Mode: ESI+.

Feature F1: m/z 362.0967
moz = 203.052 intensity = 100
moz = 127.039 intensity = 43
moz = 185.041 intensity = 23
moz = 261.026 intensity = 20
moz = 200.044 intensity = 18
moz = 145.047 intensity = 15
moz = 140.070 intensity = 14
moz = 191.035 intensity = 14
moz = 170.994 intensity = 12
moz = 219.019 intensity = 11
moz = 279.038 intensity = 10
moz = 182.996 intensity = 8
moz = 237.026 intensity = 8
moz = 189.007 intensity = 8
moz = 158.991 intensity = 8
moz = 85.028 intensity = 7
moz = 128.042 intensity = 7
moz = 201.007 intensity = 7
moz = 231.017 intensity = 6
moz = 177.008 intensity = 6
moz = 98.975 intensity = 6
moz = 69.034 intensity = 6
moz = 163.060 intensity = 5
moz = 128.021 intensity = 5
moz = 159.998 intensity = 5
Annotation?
Losses from the precursor: C6H10O5 to 200.044. Small ions: 85.028 C4H5O2+. Formula: undetermined. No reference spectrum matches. Retention 19 s.

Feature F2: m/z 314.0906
moz = 136.061 intensity = 100
moz = 97.028 intensity = 14 annotation = C5H5O2+
moz = 164.056 intensity = 11 annotation = C6H6N5O+
moz = 137.064 intensity = 7
moz = 161.009 intensity = 6
moz = 178.073 intensity = 5
moz = 165.018 intensity = 5 annotation = C8H5O4+
moz = 179.020 intensity = 5
moz = 153.019 intensity = 3
moz = 165.057 intensity = 3
Annotation?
[M+H]+ of C11H15N5O4S; best candidate, uncertain: 5'-Deoxy-5'-(methylsulfinyl)adenosine, C[S+]([O-])CC1OC(n2cnc3c(N)ncnc32)C(O)C1O. Class: 5'-deoxyribonucleosides. Confidence 0.70. Retention 22 s.
Structure candidates for C11H15N5O4S [M+H]+, most likely first: 5'-Deoxy-5'-(methylsulfinyl)adenosine, C[S+]([O-])CC1OC(n2cnc3c(N)ncnc32)C(O)C1O: 70%; none of these: 30%

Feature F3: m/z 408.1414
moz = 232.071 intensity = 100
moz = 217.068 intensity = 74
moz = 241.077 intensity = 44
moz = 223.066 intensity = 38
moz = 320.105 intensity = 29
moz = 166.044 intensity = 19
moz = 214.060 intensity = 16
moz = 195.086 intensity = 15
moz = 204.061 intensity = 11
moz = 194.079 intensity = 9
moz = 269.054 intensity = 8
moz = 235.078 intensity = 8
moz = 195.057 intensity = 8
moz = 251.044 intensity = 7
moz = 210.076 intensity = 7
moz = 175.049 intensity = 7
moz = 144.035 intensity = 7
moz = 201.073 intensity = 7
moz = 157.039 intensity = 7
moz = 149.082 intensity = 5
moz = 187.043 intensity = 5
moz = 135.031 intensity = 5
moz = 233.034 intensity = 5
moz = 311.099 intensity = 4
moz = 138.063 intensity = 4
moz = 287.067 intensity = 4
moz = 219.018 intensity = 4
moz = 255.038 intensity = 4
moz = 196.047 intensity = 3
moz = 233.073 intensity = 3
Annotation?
Candidate ion formulas, none certain: C19H26N3O3S2+ (score 0.10, explains 100%). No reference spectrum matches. Retention 134 s.

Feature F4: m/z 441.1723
moz = 441.171 intensity = 100 annotation = precursor
moz = 139.038 intensity = 11 annotation = C7H7O3+
moz = 147.040 intensity = 5 annotation = C7H8NaO2+
moz = 123.042 intensity = 5
moz = 179.033 intensity = 4 annotation = C9H7O4+
moz = 273.077 intensity = 4
moz = 201.032 intensity = 3
moz = 233.047 intensity = 3
moz = 257.052 intensity = 3
moz = 165.011 intensity = 3
Which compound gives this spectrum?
Ion C19H30NaO10+, likely [M+Na]+ of C19H30O10; structure open. A better scan would help confirm this. Confidence 0.88. Retention 183 s.
Structure candidates for C19H30O10 [M+Na]+, most likely first: OC1COC(OCC2OC(OC=C3CCC4CC3C4)C(O)C(O)C2O)C(O)C1O: 16%; none of these: 84%

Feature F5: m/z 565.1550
moz = 409.091 intensity = 100
moz = 379.081 intensity = 99
moz = 427.102 intensity = 66
moz = 391.081 intensity = 64
moz = 325.069 intensity = 58 annotation = C18H13O6+
moz = 511.124 intensity = 45 annotation = C26H23O11+
moz = 337.070 intensity = 44 annotation = C19H13O6+
moz = 349.071 intensity = 36
moz = 529.135 intensity = 30 annotation = C26H25O12+
moz = 355.081 intensity = 26 annotation = C19H15O7+
moz = 481.113 intensity = 25 annotation = C25H21O10+
moz = 433.093 intensity = 24
moz = 410.096 intensity = 23
moz = 295.059 intensity = 23 annotation = C17H11O5+
moz = 493.114 intensity = 23 annotation = C26H21O10+
moz = 397.091 intensity = 22 annotation = C21H17O8+
moz = 307.060 intensity = 22 annotation = C18H11O5+
moz = 380.084 intensity = 21
moz = 439.102 intensity = 18
moz = 445.101 intensity = 17
moz = 499.124 intensity = 17 annotation = C25H23O11+
moz = 421.091 intensity = 17 annotation = C23H17O8+
moz = 457.107 intensity = 17 annotation = C23H21O10+
moz = 469.113 intensity = 17 annotation = C24H21O10+
moz = 451.102 intensity = 16
moz = 475.104 intensity = 16
moz = 403.081 intensity = 16 annotation = C23H15O7+
moz = 392.084 intensity = 15
moz = 428.105 intensity = 15
moz = 361.070 intensity = 14
moz = 512.128 intensity = 14
moz = 463.103 intensity = 13
moz = 547.145 intensity = 12 annotation = C26H27O13+
moz = 363.086 intensity = 11
moz = 326.073 intensity = 10
moz = 338.074 intensity = 10
Best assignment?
The ion is C26H29O14+. Class: Flavonoids. Confidence 1.00. Retention 213 s.

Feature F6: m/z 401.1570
moz = 287.053 intensity = 100 annotation = C13H12NaO6+
moz = 401.156 intensity = 55 annotation = precursor
moz = 288.058 intensity = 54
moz = 219.016 intensity = 30
moz = 201.005 intensity = 20
moz = 361.024 intensity = 16
moz = 324.999 intensity = 15
moz = 220.018 intensity = 11
moz = 110.975 intensity = 10
moz = 344.017 intensity = 10
moz = 343.010 intensity = 9
moz = 379.032 intensity = 9
moz = 189.051 intensity = 8 annotation = C9H10NaO3+
moz = 109.029 intensity = 8 annotation = C6H5O2+
moz = 204.068 intensity = 8
moz = 289.061 intensity = 8
moz = 170.996 intensity = 7
moz = 190.020 intensity = 6
moz = 139.032 intensity = 5
Best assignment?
Ion formula probably C20H26NaO7+. A better scan would help confirm this. Confidence 0.76. Retention 232 s.

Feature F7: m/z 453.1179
moz = 139.037 intensity = 100 annotation = C7H7O3+
moz = 147.043 intensity = 20 annotation = C9H7O2+
moz = 123.043 intensity = 12 annotation = C7H7O2+
moz = 289.069 intensity = 9 annotation = C15H13O6+
moz = 140.041 intensity = 7
moz = 151.038 intensity = 6 annotation = C8H7O3+
moz = 167.033 intensity = 6 annotation = C8H7O4+
moz = 163.038 intensity = 4 annotation = C9H7O3+
moz = 119.048 intensity = 3
moz = 288.058 intensity = 3
Which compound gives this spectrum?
Tentatively Epigallocatechin 3-O-p-coumarate, O=C(C=Cc1ccc(O)cc1)OC1Cc2c(O)cc(O)cc2OC1c1cc(O)c(O)c(O)c1 or a related isomer (C24H20O9, [M+H]+). Confidence 0.52. Retention 244 s.
Structure candidates for C24H20O9 [M+H]+, most likely first: Epigallocatechin 3-O-p-coumarate, O=C(C=Cc1ccc(O)cc1)OC1Cc2c(O)cc(O)cc2OC1c1cc(O)c(O)c(O)c1: 38%; none of these: 62%

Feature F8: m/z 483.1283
moz = 139.038 intensity = 100 annotation = C7H7O3+
moz = 177.054 intensity = 20 annotation = C10H9O3+
moz = 289.070 intensity = 14 annotation = C15H13O6+
moz = 140.042 intensity = 8
moz = 145.027 intensity = 7 annotation = C9H5O2+
moz = 163.036 intensity = 6
moz = 151.036 intensity = 5
Best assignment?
Tentatively Epigallocatechin-3-O-ferulate, COc1cc(C=CC(=O)OC2Cc3c(O)cc(O)cc3OC2c2cc(O)c(O)c(O)c2)ccc1O or a related isomer (C25H22O10, [M+H]+). Class: Flavonoids. Confidence 0.52. Retention 254 s.
Structure candidates for C25H22O10 [M+H]+, most likely first: Epigallocatechin-3-O-ferulate, COc1cc(C=CC(=O)OC2Cc3c(O)cc(O)cc3OC2c2cc(O)c(O)c(O)c2)ccc1O: 36%; none of these: 64%

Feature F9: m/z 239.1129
moz = 211.082 intensity = 100 annotation = C8H11N4O3+
moz = 196.058 intensity = 52
moz = 154.059 intensity = 17 annotation = C6H8N3O2+
moz = 139.037 intensity = 16
moz = 126.065 intensity = 13 annotation = C5H8N3O+
moz = 152.068 intensity = 12
moz = 197.064 intensity = 8
moz = 212.084 intensity = 6
moz = 210.073 intensity = 4
moz = 111.045 intensity = 4
moz = 85.040 intensity = 4
moz = 239.111 intensity = 4 annotation = precursor
moz = 151.060 intensity = 3
moz = 138.030 intensity = 3
moz = 153.052 intensity = 3
moz = 83.061 intensity = 3
What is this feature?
[M+H]+ of C10H14N4O3; best candidate, uncertain: 8-Ethoxycaffeine, CCOc1nc2c(c(=O)n(C)c(=O)n2C)n1C. Class: Imidazopyrimidines. Confidence 0.69. Retention 257 s.
Structure candidates for C10H14N4O3 [M+H]+, most likely first: 8-Ethoxycaffeine, CCOc1nc2c(c(=O)n(C)c(=O)n2C)n1C: 69%; none of these: 31%

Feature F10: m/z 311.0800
moz = 156.075 intensity = 100 annotation = C6H10N3O2+ from *Nc1cc(OC)nc(OC)n1
moz = 156.010 intensity = 37 annotation = C6H6NO2S+ from *S(=O)(=O)c1ccc(N)cc1
moz = 108.044 intensity = 36 annotation = C6H6NO+
moz = 311.080 intensity = 18 annotation = precursor
moz = 245.102 intensity = 10 annotation = C12H13N4O2+
moz = 154.060 intensity = 10 annotation = C6H8N3O2+ from *Nc1cc(OC)nc(OC)n1
moz = 92.049 intensity = 9 annotation = C6H6N+ from *c1ccc(N)cc1
moz = 218.022 intensity = 9 annotation = C6H8N3O4S+ from *S(=O)(=O)Nc1cc(OC)nc(OC)n1
moz = 155.067 intensity = 7
moz = 173.056 intensity = 6 annotation = C6H9N2O4+
moz = 157.079 intensity = 6
moz = 230.078 intensity = 5
moz = 141.053 intensity = 4
moz = 157.047 intensity = 4
moz = 127.049 intensity = 4
Which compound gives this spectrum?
Likely Sulfadimethoxine, COc1cc(NS(=O)(=O)c2ccc(N)cc2)nc(OC)n1 (C12H14N4O4S, [M+H]+). Class: Benzene and substituted derivatives. Confidence 0.79. Retention 262 s.
Structure candidates for C12H14N4O4S [M+H]+, most likely first: Sulfadimethoxine, COc1cc(NS(=O)(=O)c2ccc(N)cc2)nc(OC)n1: 79%; sulphamoprine, COc1cc(OC)nc(NS(=O)(=O)c2ccc(N)cc2)n1: 9%; Sulfadoxine, COc1ncnc(NS(=O)(=O)c2ccc(N)cc2)c1OC: 5%; none of these: 7%

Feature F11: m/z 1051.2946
moz = 147.043 intensity = 100 annotation = C9H7O2+
moz = 309.096 intensity = 92 annotation = C15H17O7+
moz = 303.049 intensity = 57 annotation = C15H11O7+
moz = 291.085 intensity = 19 annotation = C15H15O6+
moz = 145.049 intensity = 16 annotation = C6H9O4+
moz = 310.100 intensity = 15
moz = 148.046 intensity = 12
moz = 304.051 intensity = 10
moz = 441.138 intensity = 9 annotation = C20H25O11+
moz = 165.054 intensity = 9 annotation = C9H9O3+
moz = 279.085 intensity = 7 annotation = C14H15O6+
moz = 85.029 intensity = 5 annotation = C4H5O2+
moz = 163.059 intensity = 5 annotation = C6H11O5+
moz = 127.038 intensity = 5 annotation = C6H7O3+
moz = 133.049 intensity = 5 annotation = C5H9O4+
moz = 129.054 intensity = 4 annotation = C6H9O3+
moz = 261.076 intensity = 3
moz = 292.087 intensity = 3
What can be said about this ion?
Ion C47H55O27+, likely [M+H]+ of C47H54O27; structure open. Class: Flavonoids. Confidence 0.97. Retention 265 s.
Structure candidates for C47H54O27 [M+H]+, most likely first: Camelliquercetiside A, CC1OC(OCC2OC(Oc3c(-c4ccc(O)c(O)c4)oc4cc(O)cc(O)c4c3=O)C(OC(=O)C=Cc3ccc(O)cc3)C(OC3OCC(O)C(O)C3O)C2O)C(O)C(OC2OC(CO)C(O)C(O)C2O)C1O: 11%; none of these: 89%

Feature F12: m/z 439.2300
moz = 439.230 intensity = 100 annotation = precursor
moz = 203.053 intensity = 8
moz = 369.188 intensity = 8
moz = 259.166 intensity = 4 annotation = C15H24NaO2+
moz = 167.070 intensity = 3 annotation = C9H11O3+
moz = 277.180 intensity = 2 annotation = C17H25O3+
moz = 193.086 intensity = 2 annotation = C11H13O3+
moz = 181.085 intensity = 2 annotation = C10H13O3+
moz = 139.040 intensity = 1
moz = 261.187 intensity = 1
moz = 185.041 intensity = 1 annotation = C6H10NaO5+
moz = 273.095 intensity = 1
moz = 370.184 intensity = 1
moz = 167.030 intensity = 1 annotation = C6H8NaO4+
moz = 149.061 intensity = 1
moz = 211.097 intensity = 1 annotation = C11H15O4+
moz = 166.062 intensity = 1
Best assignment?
Ion C21H36NaO8+, likely [M+Na]+ of C21H36O8; structure open. Confidence 0.90. Retention 266 s.

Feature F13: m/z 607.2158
moz = 607.214 intensity = 100 annotation = precursor
moz = 410.134 intensity = 61
moz = 411.137 intensity = 13
moz = 395.103 intensity = 4
moz = 139.037 intensity = 3
moz = 153.015 intensity = 3 annotation = C5H6NaO4+
moz = 412.136 intensity = 2
moz = 219.062 intensity = 2
moz = 409.132 intensity = 2
What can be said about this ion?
Ion C31H36NaO11+, likely [M+Na]+ of C31H36O11; structure open. Class: Furanoid lignans. Confidence 0.95. Retention 294 s.
Structure candidates for C31H36O11 [M+Na]+, most likely first: buddlenol B, COc1cc(C(O)C(CO)Oc2c(OC)cc(C3Oc4c(OC)cc(C=CCO)cc4C3CO)cc2OC)ccc1O: 25%; Hedyotol C, COc1cc(C(O)C(CO)Oc2c(OC)cc(C3OCC4C(c5ccc(O)c(OC)c5)OCC34)cc2OC)ccc1O: 23%; none of these: 52%

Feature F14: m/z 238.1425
moz = 178.121 intensity = 100 annotation = C11H16NO+
moz = 136.111 intensity = 43 annotation = C9H14N+
moz = 148.075 intensity = 20 annotation = C9H10NO+
moz = 179.123 intensity = 13
moz = 109.065 intensity = 12 annotation = C7H9O+
moz = 119.086 intensity = 10 annotation = C9H11+
moz = 238.145 intensity = 9 annotation = precursor
moz = 150.130 intensity = 6
moz = 121.088 intensity = 4
moz = 94.065 intensity = 4 annotation = C6H8N+
moz = 135.104 intensity = 4
moz = 149.081 intensity = 4
moz = 150.089 intensity = 4
moz = 108.080 intensity = 4
What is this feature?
Ion C13H20NO3+, likely [M+H]+ of C13H19NO3; structure open. Confidence 0.85. Retention 331 s.

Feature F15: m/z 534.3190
moz = 184.072 intensity = 100 annotation = C5H15NO4P+
moz = 516.310 intensity = 33 annotation = C26H47NO7P+
moz = 104.106 intensity = 26 annotation = C5H14NO+
moz = 517.312 intensity = 14
moz = 124.996 intensity = 7
moz = 105.110 intensity = 6
moz = 258.107 intensity = 6 annotation = C8H21NO6P+
moz = 185.074 intensity = 5
moz = 518.319 intensity = 4
What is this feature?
A weak lead: LPC 18:3;O, C26H48NO8P, [M+H]+. Confidence 0.56. Retention 335 s.

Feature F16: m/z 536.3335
moz = 184.072 intensity = 100 annotation = C5H15NO4P+
moz = 104.106 intensity = 24 annotation = C5H14NO+
moz = 518.327 intensity = 22
moz = 519.325 intensity = 7
moz = 125.000 intensity = 7 annotation = C2H6O4P+
moz = 185.075 intensity = 6
moz = 534.318 intensity = 6
moz = 86.097 intensity = 4 annotation = C5H12N+
moz = 258.110 intensity = 3
Which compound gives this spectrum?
Ion C26H51NO8P+, likely [M+H]+ of C26H50NO8P; structure open. Class: Glycerophospholipids. Confidence 0.80. Retention 351 s.

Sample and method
Source given for the study: food metagenome
Mass spectrometer: maXis
Study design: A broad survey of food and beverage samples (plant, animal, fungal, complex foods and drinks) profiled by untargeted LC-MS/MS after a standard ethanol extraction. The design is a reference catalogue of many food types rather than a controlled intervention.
Material: Tea_leaf_green
Method: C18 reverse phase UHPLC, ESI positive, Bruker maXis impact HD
Food category: food_source_plant
Setting: solid material, frozen
Extract: ethanol-water (19:1)
Data set: GFOP - Food - Beverage - Data set 1
Keywords: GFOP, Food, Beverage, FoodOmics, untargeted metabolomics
